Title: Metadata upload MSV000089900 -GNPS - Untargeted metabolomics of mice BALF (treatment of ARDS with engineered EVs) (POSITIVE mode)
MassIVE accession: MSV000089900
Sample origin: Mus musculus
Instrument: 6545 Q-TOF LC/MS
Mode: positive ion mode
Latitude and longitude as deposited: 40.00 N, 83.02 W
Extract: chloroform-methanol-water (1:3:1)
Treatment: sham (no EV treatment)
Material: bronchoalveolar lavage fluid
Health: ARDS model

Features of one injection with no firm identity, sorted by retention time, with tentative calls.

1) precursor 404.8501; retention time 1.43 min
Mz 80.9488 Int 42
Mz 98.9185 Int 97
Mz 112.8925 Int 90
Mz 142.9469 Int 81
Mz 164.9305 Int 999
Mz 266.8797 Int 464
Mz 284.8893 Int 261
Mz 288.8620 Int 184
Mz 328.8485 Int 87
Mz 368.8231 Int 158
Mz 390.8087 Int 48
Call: Likely inorganic or metal-containing ion. (p = 0.80)

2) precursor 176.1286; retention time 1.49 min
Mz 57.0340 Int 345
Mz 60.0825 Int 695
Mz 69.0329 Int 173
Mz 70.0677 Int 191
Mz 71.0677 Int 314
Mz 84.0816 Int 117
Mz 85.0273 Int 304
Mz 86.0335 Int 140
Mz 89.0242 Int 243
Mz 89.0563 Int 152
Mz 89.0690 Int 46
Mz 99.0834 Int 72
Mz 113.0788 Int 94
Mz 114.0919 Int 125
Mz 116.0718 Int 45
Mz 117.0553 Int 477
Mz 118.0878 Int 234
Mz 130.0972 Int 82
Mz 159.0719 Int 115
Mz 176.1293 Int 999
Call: Best ion formula, uncertain: C8H18NO3+.

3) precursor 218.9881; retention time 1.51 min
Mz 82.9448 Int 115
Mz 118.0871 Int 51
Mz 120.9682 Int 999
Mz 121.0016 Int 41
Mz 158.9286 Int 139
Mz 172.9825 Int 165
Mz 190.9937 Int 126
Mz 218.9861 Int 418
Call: Likely inorganic or metal-containing ion. (p = 0.65)

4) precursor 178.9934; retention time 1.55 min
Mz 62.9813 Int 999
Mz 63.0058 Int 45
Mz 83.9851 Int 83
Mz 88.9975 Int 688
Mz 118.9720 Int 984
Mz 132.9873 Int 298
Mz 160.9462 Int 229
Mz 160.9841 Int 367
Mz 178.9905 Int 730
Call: Losses from the precursor: CH2O2 to 132.9873, C2H4O2 to 118.9720.

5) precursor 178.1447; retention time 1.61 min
Mz 58.0650 Int 98 <C3H8N+>
Mz 59.0501 Int 506 <C3H7O+>
Mz 82.0633 Int 29
Mz 86.8663 Int 22
Mz 88.0759 Int 89 <C4H10NO+ (C4H10O2 lost)>
Mz 89.0005 Int 23
Mz 100.0725 Int 61
Mz 102.0917 Int 339 <C5H12NO+ (C3H8O2 lost)>
Mz 116.0606 Int 55
Mz 119.0504 Int 37
Mz 120.1010 Int 90
Mz 134.1191 Int 175
Mz 178.1446 Int 999 <precursor>
Call: Best ion formula, uncertain: C8H20NO3+. Another ion of the same compound would help confirm this. (p = 0.90)

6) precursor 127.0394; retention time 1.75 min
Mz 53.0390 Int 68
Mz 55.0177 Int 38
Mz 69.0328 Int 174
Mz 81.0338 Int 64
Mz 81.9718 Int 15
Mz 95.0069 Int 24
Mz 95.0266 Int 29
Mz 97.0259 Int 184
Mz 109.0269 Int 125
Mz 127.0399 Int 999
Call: Best ion formula, uncertain: C6H7O3+. This scan alone may not settle the call.

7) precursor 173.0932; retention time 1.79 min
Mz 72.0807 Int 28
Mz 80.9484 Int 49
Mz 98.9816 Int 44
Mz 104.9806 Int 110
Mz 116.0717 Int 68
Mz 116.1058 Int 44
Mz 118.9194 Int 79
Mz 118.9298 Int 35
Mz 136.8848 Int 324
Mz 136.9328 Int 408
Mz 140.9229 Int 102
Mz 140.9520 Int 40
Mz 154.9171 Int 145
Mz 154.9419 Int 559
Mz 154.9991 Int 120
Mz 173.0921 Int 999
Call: Best ion formula, uncertain: C7H13N2O3+.

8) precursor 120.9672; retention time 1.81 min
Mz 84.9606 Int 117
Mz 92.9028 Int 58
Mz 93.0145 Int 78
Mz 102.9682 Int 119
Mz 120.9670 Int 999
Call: Likely inorganic or metal-containing ion. (p = 0.80)

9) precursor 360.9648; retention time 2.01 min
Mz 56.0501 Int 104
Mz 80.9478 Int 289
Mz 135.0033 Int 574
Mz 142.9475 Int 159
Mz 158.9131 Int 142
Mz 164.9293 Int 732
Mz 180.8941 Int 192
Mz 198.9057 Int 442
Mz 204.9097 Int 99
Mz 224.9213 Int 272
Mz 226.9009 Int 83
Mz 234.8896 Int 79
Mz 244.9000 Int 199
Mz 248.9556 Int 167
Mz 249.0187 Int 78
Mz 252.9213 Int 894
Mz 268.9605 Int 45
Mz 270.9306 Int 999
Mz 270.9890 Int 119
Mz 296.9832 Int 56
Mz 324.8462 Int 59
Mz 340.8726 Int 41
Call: Likely inorganic or metal-containing ion. (p = 0.65)

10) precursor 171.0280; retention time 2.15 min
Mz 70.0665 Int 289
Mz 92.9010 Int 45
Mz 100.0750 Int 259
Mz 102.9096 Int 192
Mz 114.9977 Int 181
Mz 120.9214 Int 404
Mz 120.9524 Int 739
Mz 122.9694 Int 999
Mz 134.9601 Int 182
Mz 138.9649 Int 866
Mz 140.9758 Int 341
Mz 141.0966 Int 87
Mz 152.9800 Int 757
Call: Likely inorganic or metal-containing ion. (p = 0.65)

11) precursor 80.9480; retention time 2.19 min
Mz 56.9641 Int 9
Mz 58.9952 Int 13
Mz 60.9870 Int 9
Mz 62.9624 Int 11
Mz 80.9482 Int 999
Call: Likely inorganic or metal-containing ion. (p = 0.65)

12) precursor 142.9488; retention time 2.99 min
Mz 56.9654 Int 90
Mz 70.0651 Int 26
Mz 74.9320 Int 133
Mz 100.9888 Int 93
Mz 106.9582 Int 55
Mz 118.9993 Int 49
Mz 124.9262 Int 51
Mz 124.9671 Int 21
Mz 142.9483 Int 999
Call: Likely inorganic or metal-containing ion. (p = 0.65)

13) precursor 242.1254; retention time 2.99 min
Mz 84.9598 Int 61
Mz 86.0964 Int 99 <C5H12N+>
Mz 127.0884 Int 52
Mz 181.1012 Int 42
Mz 185.0936 Int 49
Mz 197.1047 Int 999 <C8H13N4O2+ (CH3NO lost)>
Mz 225.0984 Int 129 <C9H13N4O3+ (NH3 lost)>
Mz 242.1272 Int 453 <precursor>
Call: Ion C9H16N5O3+, likely [M+H]+ of C9H15N5O3; structure open. (p = 0.87).
Candidates for C9H15N5O3 [M+H]+, with the chance of each: [(4-butyl-2,5-dioxoimidazolidin-4-yl)methylideneamino]urea, CCCCC1(C=NNC(N)=O)NC(=O)NC1=O (0.19); something else (0.81)

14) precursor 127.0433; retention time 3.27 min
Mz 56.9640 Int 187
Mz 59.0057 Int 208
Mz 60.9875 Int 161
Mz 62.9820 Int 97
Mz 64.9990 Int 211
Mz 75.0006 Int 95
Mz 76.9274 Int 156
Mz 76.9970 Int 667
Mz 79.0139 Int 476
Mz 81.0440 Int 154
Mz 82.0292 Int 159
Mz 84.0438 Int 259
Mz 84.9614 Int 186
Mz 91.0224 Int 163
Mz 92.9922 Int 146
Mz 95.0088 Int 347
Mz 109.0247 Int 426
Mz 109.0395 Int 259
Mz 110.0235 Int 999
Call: Losses from the precursor: 2 H2O to 91.0224.

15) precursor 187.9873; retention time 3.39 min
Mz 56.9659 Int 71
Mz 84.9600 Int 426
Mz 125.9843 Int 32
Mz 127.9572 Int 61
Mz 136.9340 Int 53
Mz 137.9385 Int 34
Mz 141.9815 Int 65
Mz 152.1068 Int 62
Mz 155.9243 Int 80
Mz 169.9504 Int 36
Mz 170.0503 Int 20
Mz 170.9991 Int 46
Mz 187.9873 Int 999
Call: Likely inorganic or metal-containing ion. (p = 0.65)
